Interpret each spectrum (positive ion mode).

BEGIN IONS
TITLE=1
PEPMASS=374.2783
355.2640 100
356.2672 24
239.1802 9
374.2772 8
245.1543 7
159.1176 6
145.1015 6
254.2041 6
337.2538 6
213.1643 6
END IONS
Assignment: Candidate ion formulas, none certain: C22H36N3O2+, score 0.71. Top candidate: [M+H]+ of C22H35N3O2. If C22H36N3O2+: fragments: 245.1543 C16H21O2+, 239.1802 C18H23+, 213.1643 C16H21+, 159.1176 C12H15+, 145.1015 C11H13+. It comes off at 4.5 min.

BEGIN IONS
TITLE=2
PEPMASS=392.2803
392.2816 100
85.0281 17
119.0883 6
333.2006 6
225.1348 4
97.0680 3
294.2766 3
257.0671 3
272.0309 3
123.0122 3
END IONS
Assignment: Ion formula probably C23H38NO4+. It comes off at 5.2 min.

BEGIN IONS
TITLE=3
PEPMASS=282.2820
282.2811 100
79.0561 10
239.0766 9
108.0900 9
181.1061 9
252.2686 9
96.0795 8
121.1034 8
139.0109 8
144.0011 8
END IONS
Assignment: Ion formula probably C18H36NO+. A better scan would help confirm this. It comes off at 5.4 min.

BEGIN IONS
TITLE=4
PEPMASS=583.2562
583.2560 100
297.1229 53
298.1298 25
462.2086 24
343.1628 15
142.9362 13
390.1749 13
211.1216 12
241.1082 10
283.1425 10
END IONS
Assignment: Ion C33H35N4O6+, likely [M+H]+ of C33H34N4O6; structure open. A better scan would help confirm this. (p = 0.75). It comes off at 4.6 min.
Fragment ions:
211.1216 C14H15N2+
297.1229 C17H17N2O3+
298.1298 C14H20NO6+
462.2086 C31H28NO3+

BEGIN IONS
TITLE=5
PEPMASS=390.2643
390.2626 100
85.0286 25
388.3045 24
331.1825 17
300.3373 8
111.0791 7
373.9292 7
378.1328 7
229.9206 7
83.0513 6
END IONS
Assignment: Ion formula probably C23H36NO4+. It comes off at 4.9 min.

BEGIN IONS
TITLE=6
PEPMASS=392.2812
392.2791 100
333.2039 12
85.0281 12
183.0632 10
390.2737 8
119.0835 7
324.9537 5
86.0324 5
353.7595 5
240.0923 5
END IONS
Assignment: Ion formula probably C23H38NO4+. It comes off at 5.2 min.

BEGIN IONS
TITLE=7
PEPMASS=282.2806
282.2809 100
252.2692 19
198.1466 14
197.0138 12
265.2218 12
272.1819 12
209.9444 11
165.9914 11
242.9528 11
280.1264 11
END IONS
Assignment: Ion formula probably C18H36NO+. It comes off at 5.4 min.

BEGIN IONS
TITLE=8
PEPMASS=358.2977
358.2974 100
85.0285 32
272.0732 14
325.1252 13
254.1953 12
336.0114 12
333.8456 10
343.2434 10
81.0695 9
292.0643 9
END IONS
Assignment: Ion formula probably C20H40NO4+. A better scan would help confirm this. It comes off at 5.1 min.

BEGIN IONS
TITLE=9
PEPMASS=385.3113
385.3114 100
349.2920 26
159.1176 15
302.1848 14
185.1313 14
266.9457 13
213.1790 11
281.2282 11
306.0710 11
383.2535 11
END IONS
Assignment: Ion formula probably C26H41O2+. A better scan would help confirm this. It comes off at 4.5 min.

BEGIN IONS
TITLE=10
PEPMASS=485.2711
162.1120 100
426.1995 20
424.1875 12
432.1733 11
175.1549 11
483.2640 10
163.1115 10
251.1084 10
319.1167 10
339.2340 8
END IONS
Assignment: Precursor loses C3H9N to 426.1995. It comes off at 4.8 min.

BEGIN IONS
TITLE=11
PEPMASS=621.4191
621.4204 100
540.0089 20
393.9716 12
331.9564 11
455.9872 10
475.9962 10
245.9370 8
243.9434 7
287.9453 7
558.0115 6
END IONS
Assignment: Composition C30H62NaO11+; not identified further. This ion alone may not settle the call. It comes off at 4.9 min.

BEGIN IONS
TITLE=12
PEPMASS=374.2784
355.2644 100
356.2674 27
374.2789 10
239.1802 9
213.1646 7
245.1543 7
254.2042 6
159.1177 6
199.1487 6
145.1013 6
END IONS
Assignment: Candidate ion formulas, none certain: C22H36N3O2+, score 0.76. Top candidate: [M+H]+ of C22H35N3O2. If C22H36N3O2+: fragments: 245.1543 C16H21O2+, 239.1802 C18H23+, 213.1646 C16H21+, 199.1487 C15H19+, 159.1177 C12H15+, 145.1013 C11H13+. It comes off at 4.5 min.

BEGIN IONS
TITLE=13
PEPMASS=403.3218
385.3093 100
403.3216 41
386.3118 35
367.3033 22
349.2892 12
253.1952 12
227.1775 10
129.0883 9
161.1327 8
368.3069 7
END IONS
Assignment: Tentatively CC(CCC(O)CCO)C1CCC2C3C(O)CC4CC(O)CCC4(C)C3CC(O)C12C or a related isomer (C26H46O5, [M+H-2H2O]+). Class: Steroids and steroid derivatives. (p = 0.62). It comes off at 4.5 min.
Fragment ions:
161.1327 C12H17+
349.2892 C26H37+ loss of 3 H2O
385.3093 C26H41O2+ loss of H2O
403.3216 C26H43O3+ precursor

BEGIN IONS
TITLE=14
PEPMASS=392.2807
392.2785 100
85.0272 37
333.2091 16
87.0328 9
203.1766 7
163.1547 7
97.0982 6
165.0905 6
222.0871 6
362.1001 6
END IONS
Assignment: Ion formula probably C23H38NO4+. It comes off at 5.3 min.

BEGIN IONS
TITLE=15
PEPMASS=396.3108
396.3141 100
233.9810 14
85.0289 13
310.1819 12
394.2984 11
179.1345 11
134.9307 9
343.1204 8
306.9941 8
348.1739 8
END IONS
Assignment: Ion formula probably C23H42NO4+. It comes off at 5.5 min.

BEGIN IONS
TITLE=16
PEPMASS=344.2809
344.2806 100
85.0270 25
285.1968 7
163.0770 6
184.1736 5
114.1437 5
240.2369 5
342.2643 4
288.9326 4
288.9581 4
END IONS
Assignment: Composition C19H38NO4+; not identified further. A better scan would help confirm this. It comes off at 4.9 min.

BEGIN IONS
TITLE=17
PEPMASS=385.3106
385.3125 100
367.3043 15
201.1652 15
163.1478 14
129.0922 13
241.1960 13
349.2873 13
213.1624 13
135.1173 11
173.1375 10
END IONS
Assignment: Ion formula probably C26H41O2+. Class: Steroids and steroid derivatives. (p = 0.88). It comes off at 4.4 min.
Fragment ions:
129.0922 C7H13O2+
135.1173 C10H15+
163.1478 C12H19+
201.1652 C15H21+
213.1624 C16H21+
241.1960 C18H25+
349.2873 C26H37+ loss of 2 H2O
385.3125 C26H41O2+ precursor
Structure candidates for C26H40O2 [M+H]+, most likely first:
CC(=O)C=CCC(C)C1CCC2C3CC=C4CC(O)CCC4(C)C3CCC12C: 0.07
CC(=O)CCCC(C)C1CCC2C3=CC=C4CC(O)CCC4(C)C3CCC21C: 0.06
C=CC(=O)CCC(C)C1CCC2C3CC=C4CC(O)CCC4(C)C3CCC12C: 0.03
something else: 0.84

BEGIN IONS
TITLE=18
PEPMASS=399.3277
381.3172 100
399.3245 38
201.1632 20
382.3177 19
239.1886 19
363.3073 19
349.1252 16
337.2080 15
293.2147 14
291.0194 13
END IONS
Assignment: Ion formula probably C27H43O2+. It comes off at 4.6 min.

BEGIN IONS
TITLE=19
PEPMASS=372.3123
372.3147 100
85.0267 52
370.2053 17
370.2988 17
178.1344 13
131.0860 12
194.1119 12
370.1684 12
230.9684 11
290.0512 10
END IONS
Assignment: By mass alone: 131.0860 C10H11+. It comes off at 5.6 min.

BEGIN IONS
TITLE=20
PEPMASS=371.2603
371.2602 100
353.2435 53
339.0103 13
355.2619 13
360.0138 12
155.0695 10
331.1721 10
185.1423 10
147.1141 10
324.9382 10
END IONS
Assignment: Composition C24H35O3+; not identified further. A better scan would help confirm this. It comes off at 4.5 min.

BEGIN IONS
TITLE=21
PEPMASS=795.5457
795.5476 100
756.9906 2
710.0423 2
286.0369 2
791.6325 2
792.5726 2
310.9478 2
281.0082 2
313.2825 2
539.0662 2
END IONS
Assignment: Ion formula probably C43H81NaO9P+. This ion alone may not settle the call. It comes off at 5.7 min.

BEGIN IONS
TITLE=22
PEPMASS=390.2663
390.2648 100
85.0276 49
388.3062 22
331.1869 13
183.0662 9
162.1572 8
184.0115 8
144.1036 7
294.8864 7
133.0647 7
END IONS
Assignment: Composition C23H36NO4+; not identified further. A better scan would help confirm this. It comes off at 4.9 min.

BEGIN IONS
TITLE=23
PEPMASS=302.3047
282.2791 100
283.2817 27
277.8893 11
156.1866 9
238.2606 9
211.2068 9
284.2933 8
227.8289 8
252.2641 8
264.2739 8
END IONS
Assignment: Ion formula probably C18H40NO2+. It comes off at 5.5 min.

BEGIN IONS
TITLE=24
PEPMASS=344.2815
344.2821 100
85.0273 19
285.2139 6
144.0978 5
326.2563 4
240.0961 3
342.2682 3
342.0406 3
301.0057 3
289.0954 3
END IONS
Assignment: Composition C19H38NO4+; not identified further. A better scan would help confirm this. It comes off at 4.9 min.

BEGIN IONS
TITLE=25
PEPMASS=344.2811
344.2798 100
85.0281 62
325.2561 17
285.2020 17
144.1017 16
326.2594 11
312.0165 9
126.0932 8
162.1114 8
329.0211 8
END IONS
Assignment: Ion formula probably C19H38NO4+. It comes off at 4.9 min.

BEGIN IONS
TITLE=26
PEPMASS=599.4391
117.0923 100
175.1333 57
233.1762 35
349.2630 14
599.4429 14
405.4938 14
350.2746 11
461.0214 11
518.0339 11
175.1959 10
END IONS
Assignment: Tentatively PPG (10), CC(O)COC(C)COC(C)COC(C)COC(C)COC(C)COC(C)COC(C)COC(C)COC(C)CO (C30H62O11, [M+H]+). Class: Organooxygen compounds. (p = 0.51). It comes off at 4.9 min.
Fragment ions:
117.0923 C6H13O2+
175.1333 C9H19O3+
233.1762 C12H25O4+
599.4429 C30H63O11+ precursor
Structure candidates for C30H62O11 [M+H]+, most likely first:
PPG (10), CC(O)COC(C)COC(C)COC(C)COC(C)COC(C)COC(C)COC(C)COC(C)COC(C)CO: 0.51
CC(O)COC(C)COC(C)COC(C)COC(C)COCC(C)OCC(C)OCC(C)OCC(C)OCC(C)O: 0.18
something else: 0.31

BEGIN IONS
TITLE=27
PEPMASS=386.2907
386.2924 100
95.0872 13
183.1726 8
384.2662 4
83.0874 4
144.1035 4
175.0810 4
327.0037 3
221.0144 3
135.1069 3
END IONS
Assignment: Ion formula probably C21H40NO5+. It comes off at 4.7 min.

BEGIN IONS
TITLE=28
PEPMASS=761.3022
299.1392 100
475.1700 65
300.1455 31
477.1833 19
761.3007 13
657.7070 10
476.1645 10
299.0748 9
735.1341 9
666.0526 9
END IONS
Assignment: Ion formula probably C39H45N4O12+. A better scan would help confirm this. (p = 0.83). It comes off at 5.0 min.
Fragment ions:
299.1392 C17H19N2O3+
761.3007 C39H45N4O12+ precursor
Structure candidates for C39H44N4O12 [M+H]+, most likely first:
Bilirubin glucuronide, C=CC1=C(C)C(=Cc2[nH]c(Cc3[nH]c(C=C4NC(=O)C(C)=C4C=C)c(C)c3CCC(=O)O)c(CCC(=O)OC3OC(C(=O)O)C(O)C(O)C3O)c2C)NC1=O: 0.17
mono(glucosyluronic acid)bilirubin, C=CC1=C(C)C(=Cc2[nH]c(Cc3[nH]c(C=C4NC(=O)C(C)=C4C=C)c(C)c3CCC(=O)OC3OC(C(=O)O)C(O)C(O)C3O)c(CCC(=O)O)c2C)NC1=O: 0.10
C=CC1=C(C)C(=Cc2[nH]c(Cc3[nH]c(C=C4NC(=O)C(C)=C4C=C)c(C)c3CCC(=O)O)c(CCC(=O)OC3C(O)OC(C(=O)O)C(O)C3O)c2C)NC1=O: 0.05
something else: 0.68

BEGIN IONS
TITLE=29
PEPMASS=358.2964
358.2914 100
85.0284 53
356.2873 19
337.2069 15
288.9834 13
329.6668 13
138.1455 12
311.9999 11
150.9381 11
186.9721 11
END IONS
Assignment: By mass alone: 85.0284 C4H5O2+. It comes off at 5.1 min.

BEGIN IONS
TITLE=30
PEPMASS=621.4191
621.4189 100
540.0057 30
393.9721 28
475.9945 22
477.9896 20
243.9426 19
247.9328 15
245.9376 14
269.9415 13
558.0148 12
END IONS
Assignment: Ion formula probably C30H62NaO11+. This ion alone may not settle the call. Much of the strong signal is not assigned to this ion. It comes off at 4.8 min.

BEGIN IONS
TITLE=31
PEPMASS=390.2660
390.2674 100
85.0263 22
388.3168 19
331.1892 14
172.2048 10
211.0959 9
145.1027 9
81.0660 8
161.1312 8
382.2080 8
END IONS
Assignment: Ion formula probably C23H36NO4+. A better scan would help confirm this. It comes off at 4.9 min.

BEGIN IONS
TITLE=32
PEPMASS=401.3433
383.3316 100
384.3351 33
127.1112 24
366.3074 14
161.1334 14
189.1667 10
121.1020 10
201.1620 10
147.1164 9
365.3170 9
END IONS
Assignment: Ion C27H45O2+, likely [M+H]+ of C27H44O2; structure open. Class: Steroids and steroid derivatives. (p = 0.76). It comes off at 5.3 min.
Fragment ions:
121.1020 C9H13+
127.1112 C8H15O+
147.1164 C11H15+
161.1334 C12H17+
383.3316 C27H43O+ loss of H2O
Structure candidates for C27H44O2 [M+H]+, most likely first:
alfacalcidol, C=C1C(=CC=C2CCCC3(C)C2CCC3C(C)CCCC(C)C)CC(O)CC1O: 0.14
3beta-hydroxy-5-cholesten-26-al, CC(C=O)CCCC(C)C1CCC2C3CC=C4CC(O)CCC4(C)C3CCC12C: 0.09
CC(=O)CCCCC(C)C1CCC2C3CC=C4CC(O)CCC4(C)C3CCC12C (in silico): 0.06
25-epoxycholesterol, CC(CCC1OC1(C)C)C1CCC2C3CC=C4CC(O)CCC4(C)C3CCC12C: 0.03
something else: 0.68

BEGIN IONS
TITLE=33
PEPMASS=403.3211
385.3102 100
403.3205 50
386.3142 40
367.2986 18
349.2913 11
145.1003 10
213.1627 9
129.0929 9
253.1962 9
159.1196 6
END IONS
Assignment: Tentatively CC(CCC(O)CCO)C1CCC2C3C(O)CC4CC(O)CCC4(C)C3CC(O)C12C or a related isomer (C26H46O5, [M+H-2H2O]+). (p = 0.65). It comes off at 4.4 min.
Fragment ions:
145.1003 C11H13+
213.1627 C16H21+
349.2913 C26H37+ loss of 3 H2O
367.2986 C26H39O+ loss of 2 H2O
385.3102 C26H41O2+ loss of H2O
403.3205 C26H43O3+ precursor

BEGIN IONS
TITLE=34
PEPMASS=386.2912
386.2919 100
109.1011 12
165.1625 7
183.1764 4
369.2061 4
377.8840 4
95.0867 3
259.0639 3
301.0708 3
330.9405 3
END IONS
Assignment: Ion formula probably C21H40NO5+. It comes off at 4.7 min.

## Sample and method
Source: Homo sapiens
Acquired on: impact
Time: day 0
Clinical group: healthy
Material: feces
Method: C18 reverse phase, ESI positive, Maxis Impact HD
Extract: ethanol-water (9:1)
Project: Malawi Legume Study
Repository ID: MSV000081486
